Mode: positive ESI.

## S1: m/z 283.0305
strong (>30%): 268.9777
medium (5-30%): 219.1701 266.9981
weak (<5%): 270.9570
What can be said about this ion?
Reads as inorganic or metal-containing ion. Confidence 0.80. Retention time: 5.0 min.

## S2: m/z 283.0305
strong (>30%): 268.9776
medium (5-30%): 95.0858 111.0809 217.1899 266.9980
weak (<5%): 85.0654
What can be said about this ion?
Reads as inorganic or metal-containing ion. A better scan would help confirm this. Confidence 0.78. Retention time: 4.9 min.

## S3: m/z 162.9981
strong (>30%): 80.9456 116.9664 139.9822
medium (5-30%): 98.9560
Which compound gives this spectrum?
Reads as inorganic or metal-containing ion. Confidence 0.80. Retention time: 5.2 min.

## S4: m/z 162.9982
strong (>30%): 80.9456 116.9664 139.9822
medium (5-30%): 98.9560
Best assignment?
Reads as inorganic or metal-containing ion. Confidence 0.80. Retention time: 5.1 min.

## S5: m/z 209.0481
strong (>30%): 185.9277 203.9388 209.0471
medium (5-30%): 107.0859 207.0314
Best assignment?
Reads as inorganic or metal-containing ion. Confidence 0.80. Retention time: 4.9 min.

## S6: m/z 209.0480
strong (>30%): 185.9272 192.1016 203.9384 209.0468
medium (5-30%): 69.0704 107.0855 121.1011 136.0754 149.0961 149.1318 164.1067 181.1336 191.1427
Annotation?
Reads as inorganic or metal-containing ion. A better scan would help confirm this. Confidence 0.78. Retention time: 5.1 min.

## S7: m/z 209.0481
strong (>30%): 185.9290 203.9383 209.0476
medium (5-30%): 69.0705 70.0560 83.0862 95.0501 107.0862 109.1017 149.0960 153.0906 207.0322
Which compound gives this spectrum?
Reads as inorganic or metal-containing ion. Confidence 0.80. Retention time: 5.0 min.

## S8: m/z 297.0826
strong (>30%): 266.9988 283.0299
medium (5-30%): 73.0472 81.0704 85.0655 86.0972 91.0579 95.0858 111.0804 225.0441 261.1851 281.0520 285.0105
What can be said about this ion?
Reads as iron adduct ion (FeC10H25O4S+). Confidence 0.68. Retention time: 4.9 min.

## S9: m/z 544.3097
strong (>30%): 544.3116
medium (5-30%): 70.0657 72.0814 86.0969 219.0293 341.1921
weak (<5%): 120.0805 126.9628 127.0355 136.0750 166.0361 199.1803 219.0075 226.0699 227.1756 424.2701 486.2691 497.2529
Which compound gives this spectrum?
Small ions: 86.0969 C5H12N+, 70.0657 C4H8N+. Retention time: 5.0 min.

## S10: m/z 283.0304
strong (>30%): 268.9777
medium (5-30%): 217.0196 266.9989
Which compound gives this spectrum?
Reads as inorganic or metal-containing ion. Confidence 0.80. Retention time: 5.1 min.

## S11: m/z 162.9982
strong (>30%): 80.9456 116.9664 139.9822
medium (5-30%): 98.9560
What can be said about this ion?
Reads as inorganic or metal-containing ion. Confidence 0.80. Retention time: 5.0 min.

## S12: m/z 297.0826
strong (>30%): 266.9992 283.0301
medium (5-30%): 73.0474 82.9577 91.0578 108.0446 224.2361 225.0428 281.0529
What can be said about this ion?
Reads as iron adduct ion (FeC10H25O4S+). Confidence 0.68. Retention time: 5.1 min.

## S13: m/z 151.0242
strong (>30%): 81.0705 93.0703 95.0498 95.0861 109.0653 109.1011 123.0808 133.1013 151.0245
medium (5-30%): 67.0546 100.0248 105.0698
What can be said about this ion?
Unassigned. Retention time: 5.1 min.

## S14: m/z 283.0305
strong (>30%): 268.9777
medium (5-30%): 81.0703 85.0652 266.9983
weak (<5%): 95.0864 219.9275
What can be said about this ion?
Reads as inorganic or metal-containing ion. A better scan would help confirm this. Confidence 0.78. Retention time: 5.2 min.

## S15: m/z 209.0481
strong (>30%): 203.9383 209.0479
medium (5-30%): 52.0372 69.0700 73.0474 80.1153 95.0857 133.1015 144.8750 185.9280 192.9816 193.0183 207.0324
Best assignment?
Reads as inorganic or metal-containing ion. Confidence 0.80. Retention time: 4.8 min.

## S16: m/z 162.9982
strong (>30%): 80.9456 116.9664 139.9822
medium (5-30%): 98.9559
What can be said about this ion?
Reads as inorganic or metal-containing ion. Confidence 0.80. Retention time: 4.9 min.

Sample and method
Species: Calothrix sp. PCC 6303
Acquired on: Q Exactive HF
Preparation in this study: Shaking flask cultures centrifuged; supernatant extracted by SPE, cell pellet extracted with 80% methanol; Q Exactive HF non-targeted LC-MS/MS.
This injection: extract: solid phase extraction; material: culture supernatant; setting: shaking flask culture
Dataset: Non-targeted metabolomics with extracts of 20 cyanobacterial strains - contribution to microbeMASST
